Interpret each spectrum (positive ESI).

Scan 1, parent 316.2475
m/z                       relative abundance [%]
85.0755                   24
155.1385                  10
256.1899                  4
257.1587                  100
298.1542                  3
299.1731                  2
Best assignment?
Ion formula probably C17H34NO4+. This scan alone may not settle the call. Much of the strong signal is not assigned to this ion. tR 3.3 min.

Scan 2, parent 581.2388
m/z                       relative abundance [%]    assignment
241.0968                  23                        C14H13N2O2+
251.1178                  6                         C16H15N2O+
253.0968                  100                       C15H13N2O2+
283.1071                  99                        C16H15N2O3+
295.1071                  84                        C17H15N2O3+
297.1226                  41                        C17H17N2O3+
299.1384                  20                        C17H19N2O3+
402.1808                  11                        C24H24N3O3+
430.1753                  23                        C25H24N3O4+
446.1702                  6                         C25H24N3O5+
463.2116                  24
507.2015                  6                         C30H27N4O4+ (C3H6O2 lost)
508.2090                  10
521.2169                  7                         C31H29N4O4+ (C2H4O2 lost)
522.2250                  32
537.2485                  41                        C32H33N4O4+ (CO2 lost)
563.2258                  13                        C33H31N4O5+ (H2O lost)
581.2365                  93                        C33H33N4O6+ (precursor)
Which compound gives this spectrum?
C33H33N4O6+; most likely C33H32N4O6 as [M+H]+. No structure assigned. tR 3.2 min.
Candidates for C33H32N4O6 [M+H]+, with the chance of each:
  C#CC1=C(C)C(=O)NC1=Cc1[nH]c(C=C2N=C(C=C3NC(=O)C(C=C)=C3C)C(C)=C2CCC(=O)O)c(CCC(=O)O)c1C (in silico) (0.07)
  C=CC1=C(C)C(=Cc2[nH]c(C=C3NC(=O)C(C=CC(=O)O)=C3C)c(C)c2C=C)N=C1C=C1NC(=O)C(CCC(=O)O)=C1C (in silico) (0.03)
  something else (0.90)

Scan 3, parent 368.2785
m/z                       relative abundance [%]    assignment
85.0377                   50
109.1386                  10
118.9716                  4
123.1531                  13
133.0446                  8
147.0397                  5
149.1555                  4
157.1163                  13
163.1736                  6
165.1646                  5
189.1265                  100                       C13H17O+
207.1437                  62
239.0132                  4
253.1551                  4
308.3423                  6
309.2281                  55                        C18H31NO3+•
350.3705                  9
351.2223                  5
Which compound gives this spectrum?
Ion formula probably C21H38NO4+. tR 4.3 min.

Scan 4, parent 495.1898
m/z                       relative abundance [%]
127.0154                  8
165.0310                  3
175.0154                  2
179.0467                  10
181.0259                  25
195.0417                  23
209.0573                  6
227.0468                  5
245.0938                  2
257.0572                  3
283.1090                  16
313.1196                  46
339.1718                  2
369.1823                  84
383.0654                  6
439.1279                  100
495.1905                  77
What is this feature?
Losses from the precursor: C4H8 to 439.1279. Tentative formulas, best first: C21H37O9P2+ 0.47. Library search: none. tR 4.3 min.

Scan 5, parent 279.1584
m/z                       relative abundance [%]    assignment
95.0849                   3
123.1163                  3
137.1311                  2
149.0230                  100                       C8H5O3+
261.2194                  4
279.1580                  4                         C16H23O4+ (precursor)
Which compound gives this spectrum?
[M+H]+ of C16H22O4; a weak lead is Dibutyl phthalate, CCCCOC(=O)c1ccccc1C(=O)OCCCC or something close to it. tR 3.3 min.
Candidates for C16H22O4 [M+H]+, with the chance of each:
  Dibutyl phthalate, CCCCOC(=O)c1ccccc1C(=O)OCCCC (0.52)
  Diisobutyl phthalate, CC(C)COC(=O)c1ccccc1C(=O)OCC(C)C (0.07)
  MEHP, CCCCC(CC)COC(=O)c1ccccc1C(=O)O (0.05)
  something else (0.36)

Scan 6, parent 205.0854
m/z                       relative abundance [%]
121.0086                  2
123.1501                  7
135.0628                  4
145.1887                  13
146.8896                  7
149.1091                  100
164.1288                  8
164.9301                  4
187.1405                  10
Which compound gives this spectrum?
Ion formula probably C12H13O3+. This scan alone may not settle the call. Much of the strong signal is not assigned to this ion. tR 3.7 min.

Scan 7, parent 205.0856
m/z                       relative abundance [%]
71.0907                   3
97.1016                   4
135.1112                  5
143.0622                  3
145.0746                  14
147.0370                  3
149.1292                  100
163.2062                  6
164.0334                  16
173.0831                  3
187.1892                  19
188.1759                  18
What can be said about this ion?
Ion formula probably C12H13O3+. This scan alone may not settle the call. Much of the strong signal is not assigned to this ion. tR 3.2 min.

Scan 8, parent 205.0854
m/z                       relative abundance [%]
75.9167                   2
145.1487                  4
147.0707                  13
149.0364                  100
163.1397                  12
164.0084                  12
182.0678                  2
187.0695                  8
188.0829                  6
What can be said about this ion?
Ion formula C12H13O3+; adduct and structure open. This scan alone may not settle the call. Much of the strong signal is not assigned to this ion. tR 3.8 min.

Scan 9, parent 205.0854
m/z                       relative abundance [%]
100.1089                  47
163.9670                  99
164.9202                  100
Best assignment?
Ion formula probably C12H13O3+. This scan alone may not settle the call. tR 3.7 min.

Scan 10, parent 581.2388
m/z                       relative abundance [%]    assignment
253.0512                  12
283.0675                  21                        C10H11N4O6+
295.0472                  100                       C16H9NO5+•
430.1459                  10
446.0917                  2
521.1559                  2
537.1977                  12
563.1113                  8
Identity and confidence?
Ion formula probably C33H33N4O6+. This scan alone may not settle the call. tR 3.2 min.

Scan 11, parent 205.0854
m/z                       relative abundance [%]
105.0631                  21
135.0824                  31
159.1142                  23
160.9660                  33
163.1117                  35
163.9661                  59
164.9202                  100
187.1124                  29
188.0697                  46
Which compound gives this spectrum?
Ion formula probably C12H13O3+. This scan alone may not settle the call. tR 3.3 min.

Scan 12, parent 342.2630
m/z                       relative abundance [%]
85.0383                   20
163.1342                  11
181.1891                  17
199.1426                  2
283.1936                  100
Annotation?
Ion formula C19H36NO4+; adduct and structure open. This scan alone may not settle the call. Much of the strong signal is not assigned to this ion. tR 3.7 min.

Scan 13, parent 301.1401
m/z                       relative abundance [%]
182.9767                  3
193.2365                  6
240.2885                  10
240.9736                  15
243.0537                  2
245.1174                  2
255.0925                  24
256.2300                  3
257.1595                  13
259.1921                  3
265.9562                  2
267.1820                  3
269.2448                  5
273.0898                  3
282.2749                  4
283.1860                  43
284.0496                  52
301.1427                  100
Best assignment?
Ion formula probably C16H22NaO4+. This scan alone may not settle the call. tR 3.4 min.

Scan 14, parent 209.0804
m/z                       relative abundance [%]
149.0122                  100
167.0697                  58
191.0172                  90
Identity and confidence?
Ion formula probably C11H13O4+. This scan alone may not settle the call. Much of the strong signal is not assigned to this ion. tR 3.5 min.

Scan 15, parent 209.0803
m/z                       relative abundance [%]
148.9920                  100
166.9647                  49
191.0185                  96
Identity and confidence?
Ion formula probably C11H13O4+. This scan alone may not settle the call. Much of the strong signal is not assigned to this ion. tR 3.4 min.

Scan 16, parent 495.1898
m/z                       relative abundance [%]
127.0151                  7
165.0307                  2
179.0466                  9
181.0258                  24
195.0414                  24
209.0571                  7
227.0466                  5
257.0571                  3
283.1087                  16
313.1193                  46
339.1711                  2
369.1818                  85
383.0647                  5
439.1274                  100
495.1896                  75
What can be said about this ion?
Losses from the precursor: C4H8 to 439.1274. Tentative formulas, best first: C21H37O9P2+ 0.43. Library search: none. tR 4.2 min.

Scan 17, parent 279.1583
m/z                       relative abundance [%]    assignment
95.0850                   5                         C7H11+
109.1011                  3
149.0229                  100                       C8H5O3+
253.0788                  2
261.2224                  4
Annotation?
[M+H]+ of C16H22O4; a weak lead is Dibutyl phthalate, CCCCOC(=O)c1ccccc1C(=O)OCCCC or something close to it. tR 3.9 min.
Candidates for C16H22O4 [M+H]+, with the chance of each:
  Dibutyl phthalate, CCCCOC(=O)c1ccccc1C(=O)OCCCC (0.52)
  Diisobutyl phthalate, CC(C)COC(=O)c1ccccc1C(=O)OCC(C)C (0.07)
  MEHP, CCCCC(CC)COC(=O)c1ccccc1C(=O)O (0.05)
  something else (0.36)

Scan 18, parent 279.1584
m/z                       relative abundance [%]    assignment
95.0850                   3
109.1007                  4
121.1007                  2
137.1318                  2
149.0229                  100                       C8H5O3+
208.8238                  2
219.8998                  2
243.2089                  3
Identity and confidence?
[M+H]+ of C16H22O4; a weak lead is Dibutyl phthalate, CCCCOC(=O)c1ccccc1C(=O)OCCCC or something close to it. tR 3.8 min.
Candidates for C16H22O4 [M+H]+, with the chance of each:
  Dibutyl phthalate, CCCCOC(=O)c1ccccc1C(=O)OCCCC (0.51)
  Diisobutyl phthalate, CC(C)COC(=O)c1ccccc1C(=O)OCC(C)C (0.07)
  MEHP, CCCCC(CC)COC(=O)c1ccccc1C(=O)O (0.05)
  something else (0.37)

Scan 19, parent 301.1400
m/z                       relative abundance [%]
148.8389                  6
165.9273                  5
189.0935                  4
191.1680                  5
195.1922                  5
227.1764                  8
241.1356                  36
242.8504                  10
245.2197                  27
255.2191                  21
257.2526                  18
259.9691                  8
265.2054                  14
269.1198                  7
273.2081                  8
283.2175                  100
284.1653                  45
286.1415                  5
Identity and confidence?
Ion formula C16H22NaO4+; adduct and structure open. This ion alone may not settle the call. tR 4.2 min.

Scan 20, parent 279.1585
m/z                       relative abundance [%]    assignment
95.0848                   3
142.9000                  2
149.0230                  100                       C8H5O3+
261.2218                  2
Annotation?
[M+H]+ of C16H22O4; a weak lead is Dibutyl phthalate, CCCCOC(=O)c1ccccc1C(=O)OCCCC or something close to it. tR 3.5 min.
Candidates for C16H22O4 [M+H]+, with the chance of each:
  Dibutyl phthalate, CCCCOC(=O)c1ccccc1C(=O)OCCCC (0.52)
  Diisobutyl phthalate, CC(C)COC(=O)c1ccccc1C(=O)OCC(C)C (0.07)
  MEHP, CCCCC(CC)COC(=O)c1ccccc1C(=O)O (0.05)
  something else (0.36)

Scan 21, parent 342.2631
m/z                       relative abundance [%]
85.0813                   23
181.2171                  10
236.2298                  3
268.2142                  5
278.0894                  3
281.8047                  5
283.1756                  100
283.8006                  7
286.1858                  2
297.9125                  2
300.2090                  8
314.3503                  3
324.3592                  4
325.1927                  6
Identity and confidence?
Ion formula C19H36NO4+; adduct and structure open. This scan alone may not settle the call. tR 4.1 min.

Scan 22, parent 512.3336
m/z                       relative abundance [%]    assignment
104.1066                  24                        C5H14NO+
184.0729                  100                       C5H15NO4P+
494.3235                  7                         C24H49NO7P+ (H2O lost)
512.3334                  24                        C24H51NO8P+ (precursor)
What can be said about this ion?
Tentatively the lipid LPC 16:0;O (C24H50NO8P, [M+H]+). tR 3.4 min.

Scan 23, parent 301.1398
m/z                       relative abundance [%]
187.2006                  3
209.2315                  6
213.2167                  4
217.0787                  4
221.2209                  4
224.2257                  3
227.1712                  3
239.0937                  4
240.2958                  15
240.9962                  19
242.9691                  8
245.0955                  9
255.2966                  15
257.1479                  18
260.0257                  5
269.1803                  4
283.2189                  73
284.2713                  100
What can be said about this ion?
Ion formula C16H22NaO4+; adduct and structure open. This ion alone may not settle the call. tR 3.9 min.

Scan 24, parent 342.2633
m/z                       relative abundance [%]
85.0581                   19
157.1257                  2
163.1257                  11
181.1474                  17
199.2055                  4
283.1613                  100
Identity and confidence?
Ion formula probably C19H36NO4+. This scan alone may not settle the call. Much of the strong signal is not assigned to this ion. tR 3.6 min.

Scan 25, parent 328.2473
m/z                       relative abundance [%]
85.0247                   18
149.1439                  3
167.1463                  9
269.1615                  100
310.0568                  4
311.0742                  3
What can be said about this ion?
Ion formula probably C18H34NO4+. tR 3.4 min.

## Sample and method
Species: Homo sapiens
Instrument: LTQ Velos ETD
Study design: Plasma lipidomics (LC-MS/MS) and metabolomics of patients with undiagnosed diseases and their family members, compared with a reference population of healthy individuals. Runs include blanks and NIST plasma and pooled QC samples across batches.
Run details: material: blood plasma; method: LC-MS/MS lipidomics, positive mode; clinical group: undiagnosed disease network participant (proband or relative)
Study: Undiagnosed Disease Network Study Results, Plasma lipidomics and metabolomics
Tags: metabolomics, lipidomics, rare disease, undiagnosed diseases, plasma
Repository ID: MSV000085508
